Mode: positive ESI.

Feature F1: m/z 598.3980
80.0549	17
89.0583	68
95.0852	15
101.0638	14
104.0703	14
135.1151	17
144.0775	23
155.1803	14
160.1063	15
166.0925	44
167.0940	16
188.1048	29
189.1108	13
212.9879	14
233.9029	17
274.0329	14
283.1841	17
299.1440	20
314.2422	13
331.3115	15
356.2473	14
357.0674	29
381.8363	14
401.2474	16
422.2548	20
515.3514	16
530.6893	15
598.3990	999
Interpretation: By mass alone: 155.1803 C11H23+, 104.0703 C4H10NO2+, 95.0852 C7H11+. No confident formula. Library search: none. It comes off at 7.9 min.

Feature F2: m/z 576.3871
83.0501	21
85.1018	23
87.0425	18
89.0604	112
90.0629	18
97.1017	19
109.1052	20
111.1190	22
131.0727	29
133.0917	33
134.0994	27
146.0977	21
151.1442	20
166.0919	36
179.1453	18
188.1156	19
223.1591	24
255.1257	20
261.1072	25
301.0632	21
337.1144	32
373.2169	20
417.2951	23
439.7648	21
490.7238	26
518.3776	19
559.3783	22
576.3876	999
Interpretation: By mass alone: 146.0977 C10H12N+, 97.1017 C7H13+, 89.0604 C4H9O2+, 85.1018 C6H13+, 83.0501 C5H7O+. Often a marker: 89.0604 (polyethylene glycol unit); isomers are possible. No confident formula. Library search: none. It comes off at 7.9 min.

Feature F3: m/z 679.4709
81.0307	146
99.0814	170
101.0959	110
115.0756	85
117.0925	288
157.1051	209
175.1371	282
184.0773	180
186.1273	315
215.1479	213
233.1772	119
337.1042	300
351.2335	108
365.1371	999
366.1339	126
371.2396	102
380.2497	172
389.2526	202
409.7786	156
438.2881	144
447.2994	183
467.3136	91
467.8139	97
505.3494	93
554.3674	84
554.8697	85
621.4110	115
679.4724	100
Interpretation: By mass alone: 117.0925 C6H13O2+, 99.0814 C6H11O+. No confident formula. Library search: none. It comes off at 8.4 min.

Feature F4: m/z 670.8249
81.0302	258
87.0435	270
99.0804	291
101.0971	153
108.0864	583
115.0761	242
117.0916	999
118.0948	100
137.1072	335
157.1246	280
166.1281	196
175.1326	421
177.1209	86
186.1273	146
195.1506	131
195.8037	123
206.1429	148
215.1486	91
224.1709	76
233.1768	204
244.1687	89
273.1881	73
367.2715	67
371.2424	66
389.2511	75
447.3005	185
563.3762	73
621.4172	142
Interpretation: By mass alone: 137.1072 C8H13N2+, 115.0761 C6H11O2+, 101.0971 C6H13O+, 87.0435 C4H7O2+. No confident formula. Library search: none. It comes off at 8.5 min.

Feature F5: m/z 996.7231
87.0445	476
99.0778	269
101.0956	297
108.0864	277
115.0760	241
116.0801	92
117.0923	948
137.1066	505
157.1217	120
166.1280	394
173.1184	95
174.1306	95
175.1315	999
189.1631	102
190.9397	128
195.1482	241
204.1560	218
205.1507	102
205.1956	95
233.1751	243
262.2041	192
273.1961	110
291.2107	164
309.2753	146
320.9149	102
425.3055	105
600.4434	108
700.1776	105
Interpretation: By mass alone: 173.1184 C9H17O3+, 117.0923 C6H13O2+, 87.0445 C4H7O2+. No confident formula. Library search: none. It comes off at 8.6 min.

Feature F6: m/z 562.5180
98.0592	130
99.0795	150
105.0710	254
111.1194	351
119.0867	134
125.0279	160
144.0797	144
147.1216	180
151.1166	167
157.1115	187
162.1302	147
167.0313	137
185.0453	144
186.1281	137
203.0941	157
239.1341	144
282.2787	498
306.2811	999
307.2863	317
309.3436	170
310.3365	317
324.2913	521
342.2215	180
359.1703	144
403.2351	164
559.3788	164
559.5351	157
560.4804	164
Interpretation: Composition C36H68NO3+; not identified further. This scan alone may not settle the call. Some main peaks are unassigned, so the spectrum may be mixed. It comes off at 8.8 min.

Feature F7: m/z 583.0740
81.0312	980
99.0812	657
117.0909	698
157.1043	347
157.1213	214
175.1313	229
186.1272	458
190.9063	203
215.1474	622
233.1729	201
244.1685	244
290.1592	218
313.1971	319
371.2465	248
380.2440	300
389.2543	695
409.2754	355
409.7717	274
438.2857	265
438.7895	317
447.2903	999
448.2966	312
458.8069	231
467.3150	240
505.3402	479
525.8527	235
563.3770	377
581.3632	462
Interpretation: By mass alone: 99.0812 C6H11O+. No confident formula. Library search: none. It comes off at 9.1 min.

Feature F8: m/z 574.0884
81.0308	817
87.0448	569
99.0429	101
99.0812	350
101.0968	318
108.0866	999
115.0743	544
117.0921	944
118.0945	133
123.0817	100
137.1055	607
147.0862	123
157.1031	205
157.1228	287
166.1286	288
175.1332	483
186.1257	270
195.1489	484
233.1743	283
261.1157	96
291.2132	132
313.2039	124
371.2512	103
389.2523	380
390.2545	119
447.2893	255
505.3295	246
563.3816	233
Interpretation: By mass alone: 123.0817 C8H11O+, 117.0921 C6H13O2+, 101.0968 C6H13O+, 99.0812 C6H11O+, 87.0448 C4H7O2+. No confident formula. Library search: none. It comes off at 9.1 min.

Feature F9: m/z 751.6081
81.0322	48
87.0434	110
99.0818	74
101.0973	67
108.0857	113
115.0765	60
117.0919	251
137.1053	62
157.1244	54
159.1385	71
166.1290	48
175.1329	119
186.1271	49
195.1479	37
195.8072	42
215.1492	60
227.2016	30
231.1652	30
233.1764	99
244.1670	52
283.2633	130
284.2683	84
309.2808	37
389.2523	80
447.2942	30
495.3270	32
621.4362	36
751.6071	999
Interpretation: By mass alone: 117.0919 C6H13O2+, 115.0765 C6H11O2+, 101.0973 C6H13O+, 99.0818 C6H11O+. No confident formula. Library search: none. It comes off at 9.4 min.

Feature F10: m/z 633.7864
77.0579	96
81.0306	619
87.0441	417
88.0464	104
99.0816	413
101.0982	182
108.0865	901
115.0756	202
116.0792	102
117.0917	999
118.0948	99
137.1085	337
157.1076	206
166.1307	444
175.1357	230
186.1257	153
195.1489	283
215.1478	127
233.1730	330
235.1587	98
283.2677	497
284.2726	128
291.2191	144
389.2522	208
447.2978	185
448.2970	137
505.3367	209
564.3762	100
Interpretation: By mass alone: 137.1085 C8H13N2+, 117.0917 C6H13O2+, 99.0816 C6H11O+, 87.0441 C4H7O2+. No confident formula. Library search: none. It comes off at 9.7 min.

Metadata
Organism: Homo sapiens
Acquired on: maXis
Preparation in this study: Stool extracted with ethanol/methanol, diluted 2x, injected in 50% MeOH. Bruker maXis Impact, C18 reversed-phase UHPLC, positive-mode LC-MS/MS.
Material: stool
Extract: 90% EtOH
Treatment: antibiotic use within <1 week
Clinical group: vaginal birth
Dataset: CMI - UVA Fecal Metabolomics Longitudinal Dataset
MassIVE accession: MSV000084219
